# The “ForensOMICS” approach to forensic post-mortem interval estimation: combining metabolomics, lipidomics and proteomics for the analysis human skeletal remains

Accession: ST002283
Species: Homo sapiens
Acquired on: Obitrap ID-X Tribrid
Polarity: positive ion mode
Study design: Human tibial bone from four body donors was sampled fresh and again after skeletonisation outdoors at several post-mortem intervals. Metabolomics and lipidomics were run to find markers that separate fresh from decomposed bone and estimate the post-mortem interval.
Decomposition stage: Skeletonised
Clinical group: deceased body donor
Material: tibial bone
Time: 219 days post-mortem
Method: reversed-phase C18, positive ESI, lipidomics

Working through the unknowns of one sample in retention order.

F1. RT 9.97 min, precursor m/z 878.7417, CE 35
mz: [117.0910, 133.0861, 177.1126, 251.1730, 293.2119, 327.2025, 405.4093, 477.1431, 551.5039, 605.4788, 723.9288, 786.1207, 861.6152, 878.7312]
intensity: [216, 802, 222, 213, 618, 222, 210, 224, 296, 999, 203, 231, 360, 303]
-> By mass alone: 117.0910 C6H13O2+. No formula scored well. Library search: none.

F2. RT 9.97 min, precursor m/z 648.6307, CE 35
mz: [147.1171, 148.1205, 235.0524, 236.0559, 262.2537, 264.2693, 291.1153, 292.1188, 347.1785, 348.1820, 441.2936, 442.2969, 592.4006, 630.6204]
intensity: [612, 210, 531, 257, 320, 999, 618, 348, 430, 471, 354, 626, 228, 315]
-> Likely formula C42H81NO3 ([M+H]+, ion C42H82NO3+). The spectrum may be mixed.

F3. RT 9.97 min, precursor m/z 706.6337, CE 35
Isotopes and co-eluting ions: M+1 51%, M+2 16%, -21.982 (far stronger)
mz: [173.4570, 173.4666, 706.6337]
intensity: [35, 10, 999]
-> The ion is C42H85NNaO5+. Another ion of the same compound would help confirm this.

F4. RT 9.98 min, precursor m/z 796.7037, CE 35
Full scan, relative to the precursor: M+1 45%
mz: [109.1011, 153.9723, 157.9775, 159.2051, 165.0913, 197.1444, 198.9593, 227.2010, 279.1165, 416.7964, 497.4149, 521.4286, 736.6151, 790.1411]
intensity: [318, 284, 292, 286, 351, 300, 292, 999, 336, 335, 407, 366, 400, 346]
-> By mass alone: 165.0913 C10H13O2+, 109.1011 C8H13+. No formula scored well. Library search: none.

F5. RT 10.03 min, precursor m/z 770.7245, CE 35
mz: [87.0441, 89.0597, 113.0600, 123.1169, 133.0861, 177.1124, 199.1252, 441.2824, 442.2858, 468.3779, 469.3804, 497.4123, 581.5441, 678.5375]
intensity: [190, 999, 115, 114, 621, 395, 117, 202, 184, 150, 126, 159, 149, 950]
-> By mass alone: 123.1169 C9H15+, 113.0600 C6H9O2+, 89.0597 C4H9O2+, 87.0441 C4H7O2+. Commonly read as 89.0597 (polyethylene glycol unit), though other structures fit. No formula scored well. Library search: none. The spectrum may be mixed.

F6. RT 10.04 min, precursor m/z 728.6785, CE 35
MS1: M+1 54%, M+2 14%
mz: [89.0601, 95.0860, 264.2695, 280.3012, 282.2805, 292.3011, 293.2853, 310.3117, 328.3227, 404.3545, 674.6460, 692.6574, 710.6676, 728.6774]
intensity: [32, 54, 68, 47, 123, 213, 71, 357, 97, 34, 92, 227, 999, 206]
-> A weak lead: Cer 44:0;O5, C44H89NO6, [M+H]+.
Annotated peaks: 95.0860 = C7H11+; 264.2695 = C18H34N+; 292.3011 = C20H38N+; 310.3117 = C20H40NO+; 674.6460 = C44H84NO3+ (loss of 3 H2O); 692.6574 = C44H86NO4+ (loss of 2 H2O); 710.6676 = C44H88NO5+ (loss of H2O); 728.6774 = C44H90NO6+ (precursor)

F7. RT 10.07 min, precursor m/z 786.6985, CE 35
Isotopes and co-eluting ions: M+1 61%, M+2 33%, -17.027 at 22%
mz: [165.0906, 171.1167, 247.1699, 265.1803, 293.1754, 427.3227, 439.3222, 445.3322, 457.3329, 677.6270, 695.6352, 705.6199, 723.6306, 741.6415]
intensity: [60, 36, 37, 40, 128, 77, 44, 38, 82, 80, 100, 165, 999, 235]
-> Likely formula C50H88O5 ([M+NH4]+, ion C50H92NO5+).
Annotated peaks: 165.0906 = C10H13O2+; 293.1754 = C17H25O4+; 427.3227 = C28H43O3+; 695.6352 = C47H83O3+ (loss of C3H9NO2); 705.6199 = C48H81O3+ (loss of C2H11NO2); 723.6306 = C48H83O4+ (loss of C2H9NO); 741.6415 = C48H85O5+ (loss of C2H7N)

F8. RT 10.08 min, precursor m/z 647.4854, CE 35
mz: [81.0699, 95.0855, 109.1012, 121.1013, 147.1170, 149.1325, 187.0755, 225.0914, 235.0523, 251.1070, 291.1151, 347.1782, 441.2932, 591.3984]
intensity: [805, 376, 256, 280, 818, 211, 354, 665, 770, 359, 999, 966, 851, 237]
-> By mass alone: 149.1325 C11H17+, 147.1170 C11H15+, 121.1013 C9H13+, 109.1012 C8H13+, 95.0855 C7H11+, 81.0699 C6H9+. No formula scored well. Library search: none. The spectrum may be mixed.
